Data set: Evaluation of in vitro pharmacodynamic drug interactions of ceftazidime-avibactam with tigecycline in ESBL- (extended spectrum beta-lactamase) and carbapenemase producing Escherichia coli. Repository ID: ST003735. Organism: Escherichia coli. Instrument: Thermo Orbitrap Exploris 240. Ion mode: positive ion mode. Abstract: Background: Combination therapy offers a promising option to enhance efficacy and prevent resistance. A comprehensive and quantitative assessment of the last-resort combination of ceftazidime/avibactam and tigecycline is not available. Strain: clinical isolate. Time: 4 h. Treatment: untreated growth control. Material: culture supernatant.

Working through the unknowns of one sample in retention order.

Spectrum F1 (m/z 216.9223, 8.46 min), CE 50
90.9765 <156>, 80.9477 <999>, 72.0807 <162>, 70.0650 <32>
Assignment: Reads as salt cluster ion (C2H2O4ClNa4+). (p = 0.97)

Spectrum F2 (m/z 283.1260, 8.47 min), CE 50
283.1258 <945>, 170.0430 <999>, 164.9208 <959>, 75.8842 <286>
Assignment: Ion formula C11H20N2NaO5+; adduct and structure open. A better scan would help confirm this.

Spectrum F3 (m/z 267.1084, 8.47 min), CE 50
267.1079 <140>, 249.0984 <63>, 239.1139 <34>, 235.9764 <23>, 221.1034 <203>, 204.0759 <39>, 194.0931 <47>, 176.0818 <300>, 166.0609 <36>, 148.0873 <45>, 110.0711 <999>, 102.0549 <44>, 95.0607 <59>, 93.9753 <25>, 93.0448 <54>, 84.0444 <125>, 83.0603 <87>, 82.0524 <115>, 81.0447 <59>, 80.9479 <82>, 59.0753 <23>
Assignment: [M+H]+ of C11H14N4O4; a weak lead is O=C1CCC(C(=O)NC(Cc2cnc[nH]2)C(=O)O)N1 or something close to it. (p = 0.52).
Fragment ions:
- 267.1079: C11H15N4O4+ (precursor)
- 249.0984: C11H13N4O3+ loss of H2O
- 221.1034: C10H13N4O2+ loss of CH2O2
- 194.0931: C9H12N3O2+ loss of C2H3NO2
- 176.0818: C9H10N3O+ loss of C2H5NO3
- 148.0873: C8H10N3+
- 110.0711: C5H8N3+
- 102.0549: C4H8NO2+
- 95.0607: C5H7N2+
- 93.0448: C5H5N2+
- 84.0444: C4H6NO+
- 83.0603: C4H7N2+
- 81.0447: C4H5N2+
Possible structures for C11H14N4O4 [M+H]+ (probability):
- O=C1CCC(C(=O)NC(Cc2cnc[nH]2)C(=O)O)N1 0.36
- none of these 0.64

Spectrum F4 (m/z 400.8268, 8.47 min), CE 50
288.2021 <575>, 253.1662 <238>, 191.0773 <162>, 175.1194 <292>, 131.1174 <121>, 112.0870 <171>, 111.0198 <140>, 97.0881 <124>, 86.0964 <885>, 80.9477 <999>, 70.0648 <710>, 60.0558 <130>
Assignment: Likely inorganic or metal-containing ion. A better scan would help confirm this. (p = 0.78) The spectrum may be mixed.

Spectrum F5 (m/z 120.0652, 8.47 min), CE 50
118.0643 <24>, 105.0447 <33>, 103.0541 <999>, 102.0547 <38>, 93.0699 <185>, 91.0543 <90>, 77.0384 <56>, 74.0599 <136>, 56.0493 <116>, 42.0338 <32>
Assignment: Ion formula C4H10NO3+; adduct and structure open. The spectrum may be mixed.

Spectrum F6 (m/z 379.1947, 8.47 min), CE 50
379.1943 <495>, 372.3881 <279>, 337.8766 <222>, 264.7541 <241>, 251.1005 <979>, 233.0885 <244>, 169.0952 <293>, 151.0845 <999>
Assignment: Ion C16H28N4NaO5+, likely [M+Na]+ of C16H28N4O5; structure open. (p = 0.83).
Fragment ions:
- 379.1943: C16H28N4NaO5+ (precursor)
- 251.1005: C10H16N2NaO4+
- 169.0952: C6H14N2NaO2+
- 151.0845: C6H12N2NaO+
Possible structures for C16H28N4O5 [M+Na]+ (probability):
- PyroGlu-Val-Lys, CC(C)C(NC(=O)C1CCC(=O)N1)C(=O)NC(CCCCN)C(=O)O 0.23
- CC(C)C1NC(=O)C(CCC(=O)NC(CCCCN)C(=O)O)NC1=O (in silico) 0.03
- none of these 0.74

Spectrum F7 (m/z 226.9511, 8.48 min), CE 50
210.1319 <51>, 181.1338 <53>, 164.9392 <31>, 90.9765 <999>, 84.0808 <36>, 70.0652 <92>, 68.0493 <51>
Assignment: Reads as salt cluster ion (C3H3O6Na4+). A better scan would help confirm this. (p = 0.95)

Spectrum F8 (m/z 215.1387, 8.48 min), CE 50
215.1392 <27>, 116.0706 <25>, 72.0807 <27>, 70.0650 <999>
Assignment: Likely H-Pro-Val-OH, CC(C)C(NC(=O)C1CCCN1)C(=O)O or a close isomer (C10H18N2O3, [M+H]+). (p = 0.78).
Fragment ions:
- 215.1392: C10H19N2O3+ (precursor)
- 70.0650: C4H8N+
Possible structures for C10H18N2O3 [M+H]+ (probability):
- H-Pro-Val-OH, CC(C)C(NC(=O)C1CCCN1)C(=O)O 0.78
- none of these 0.22

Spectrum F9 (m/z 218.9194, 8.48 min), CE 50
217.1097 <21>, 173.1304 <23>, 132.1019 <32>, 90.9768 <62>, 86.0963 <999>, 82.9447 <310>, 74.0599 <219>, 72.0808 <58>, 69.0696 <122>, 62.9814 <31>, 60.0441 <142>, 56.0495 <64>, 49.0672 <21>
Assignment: Unassigned. The spectrum may be mixed.

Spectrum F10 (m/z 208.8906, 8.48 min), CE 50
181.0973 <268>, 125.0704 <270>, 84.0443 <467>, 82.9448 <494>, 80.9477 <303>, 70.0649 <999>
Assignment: Likely inorganic or metal-containing ion. A better scan would help confirm this. (p = 0.78)

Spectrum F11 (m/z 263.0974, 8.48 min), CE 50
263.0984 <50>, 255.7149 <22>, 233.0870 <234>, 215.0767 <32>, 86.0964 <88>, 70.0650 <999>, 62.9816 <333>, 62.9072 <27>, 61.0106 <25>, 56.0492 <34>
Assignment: Mass differences fit CH2O to 233.0870. Low-mass fragments fit 70.0650 C4H8N+.

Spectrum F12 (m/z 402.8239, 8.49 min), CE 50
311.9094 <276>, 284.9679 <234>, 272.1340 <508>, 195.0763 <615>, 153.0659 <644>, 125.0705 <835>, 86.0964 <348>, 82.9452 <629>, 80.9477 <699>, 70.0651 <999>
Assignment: Likely inorganic or metal-containing ion. A better scan would help confirm this. (p = 0.78) The spectrum may be mixed.

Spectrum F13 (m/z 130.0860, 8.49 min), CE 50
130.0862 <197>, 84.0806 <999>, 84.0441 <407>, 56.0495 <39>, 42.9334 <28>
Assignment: [M+H]+ of C6H11NO2; best candidate, uncertain: Pipecolic acid, O=C(O)C1CCCCN1. Likely class: Carboxylic acids and derivatives. (p = 0.70).
Fragment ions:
- 130.0862: C6H12NO2+ (precursor)
- 84.0806: C5H10N+ loss of CH2O2
- 84.0441: C4H6NO+ loss of C2H6O
Possible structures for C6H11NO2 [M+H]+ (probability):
- Pipecolic acid, O=C(O)C1CCCCN1 0.70
- none of these 0.30

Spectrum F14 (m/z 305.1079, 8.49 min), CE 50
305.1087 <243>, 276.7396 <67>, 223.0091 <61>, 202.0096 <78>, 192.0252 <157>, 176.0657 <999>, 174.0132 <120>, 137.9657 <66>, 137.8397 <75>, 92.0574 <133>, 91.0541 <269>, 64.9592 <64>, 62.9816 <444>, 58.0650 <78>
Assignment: Mass differences fit C5H7NO3 to 176.0657. Low-mass fragments fit 91.0541 C7H7+, 58.0650 C3H8N+.

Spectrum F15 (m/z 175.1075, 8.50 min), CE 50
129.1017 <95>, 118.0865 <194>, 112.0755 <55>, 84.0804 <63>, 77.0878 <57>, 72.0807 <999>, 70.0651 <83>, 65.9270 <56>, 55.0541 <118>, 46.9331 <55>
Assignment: [M+H]+ of C7H14N2O3; a weak lead is Gly-Val, CC(C)C(NC(=O)CN)C(=O)O or something close to it. (p = 0.57).
Fragment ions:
- 129.1017: C6H13N2O+ loss of CH2O2
- 118.0865: C5H12NO2+ loss of C2H3NO
- 112.0755: C6H10NO+ loss of CH5NO2
- 84.0804: C5H10N+ loss of C2H5NO3
- 72.0807: C4H10N+
- 70.0651: C4H8N+
- 55.0541: C4H7+
Possible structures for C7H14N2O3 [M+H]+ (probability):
- Gly-Val, CC(C)C(NC(=O)CN)C(=O)O 0.57
- Glycylnorvaline, CCCC(NC(=O)CN)C(=O)O 0.04
- none of these 0.39

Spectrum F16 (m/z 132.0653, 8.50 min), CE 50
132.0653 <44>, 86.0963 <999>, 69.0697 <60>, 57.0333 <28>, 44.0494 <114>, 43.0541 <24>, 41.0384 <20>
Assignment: Ion formula C5H10NO3+; adduct and structure open. Much of the strong signal is not assigned to this ion. The spectrum may be mixed.
